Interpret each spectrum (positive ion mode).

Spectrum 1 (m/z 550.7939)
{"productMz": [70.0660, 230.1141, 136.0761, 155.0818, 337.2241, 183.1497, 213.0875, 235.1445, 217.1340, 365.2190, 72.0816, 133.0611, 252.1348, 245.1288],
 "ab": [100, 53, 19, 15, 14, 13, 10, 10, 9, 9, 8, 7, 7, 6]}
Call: By mass alone: 155.0818 C7H11N2O2+, 136.0761 C8H10NO+. Commonly read as 136.0761 (tyrosine immonium), though other structures fit. No confident formula. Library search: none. Observed at 1259 s.

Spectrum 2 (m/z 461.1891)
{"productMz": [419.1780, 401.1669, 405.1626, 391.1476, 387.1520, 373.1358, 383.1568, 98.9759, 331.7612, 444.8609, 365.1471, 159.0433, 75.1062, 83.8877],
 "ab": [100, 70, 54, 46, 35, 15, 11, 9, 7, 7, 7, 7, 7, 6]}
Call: Losses from the precursor: C2H2O to 419.1780. Tentative formulas, best first: C18H29N4O10+ 0.42. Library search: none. Observed at 1240 s.

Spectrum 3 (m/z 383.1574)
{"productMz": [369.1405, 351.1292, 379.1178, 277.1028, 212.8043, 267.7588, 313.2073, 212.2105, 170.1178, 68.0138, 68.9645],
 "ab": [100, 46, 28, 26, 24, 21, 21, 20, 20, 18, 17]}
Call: By mass alone: 170.1178 C9H16NO2+, 68.0138 C3H2NO+. No confident formula. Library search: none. Observed at 1237 s.

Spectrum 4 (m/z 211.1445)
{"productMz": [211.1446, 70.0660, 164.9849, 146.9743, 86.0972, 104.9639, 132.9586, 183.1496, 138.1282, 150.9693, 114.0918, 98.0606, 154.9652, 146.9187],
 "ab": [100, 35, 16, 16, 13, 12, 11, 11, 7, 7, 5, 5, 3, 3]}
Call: [M+H]+ of C11H18N2O2; a weak lead is Cyclo(proline-leucine), CC(C)CC1NC(=O)C2CCCN2C1=O or something close to it. Observed at 1263 s.
Structure candidates for C11H18N2O2 [M+H]+, most likely first: Cyclo(proline-leucine), CC(C)CC1NC(=O)C2CCCN2C1=O, p=0.40; something else, p=0.60
Fragment ions: 211.1446 = C11H19N2O2+ precursor; 183.1496 = C10H19N2O+ (loss of CO); 138.1282 = C9H16N+ (loss of C2H3NO2); 114.0918 = C6H12NO+ (loss of C5H7NO); 98.0606 = C5H8NO+ (loss of C6H11NO); 86.0972 = C5H12N+ (loss of C6H7NO2); 70.0660 = C4H8N+ (loss of C7H11NO2)

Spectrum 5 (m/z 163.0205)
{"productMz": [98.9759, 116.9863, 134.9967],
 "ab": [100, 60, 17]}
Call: Likely inorganic or metal-containing ion. Observed at 1239 s.

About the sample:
Species: Pseudomonas monteilii
Instrument: Q Exactive
Preparation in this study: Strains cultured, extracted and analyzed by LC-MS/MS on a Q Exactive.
Study design: Soil bacterial isolates from a citizen-science antibiotic discovery project were grown and extracted for LC-MS/MS. The dataset was used to mine non-ribosomal peptides by matching spectra to genomes. Runs are one per strain plus blanks or controls, with no treatment groups.
Strain: AAU-SR45B
Dataset: Tiny Earth JGI strains Batch 1
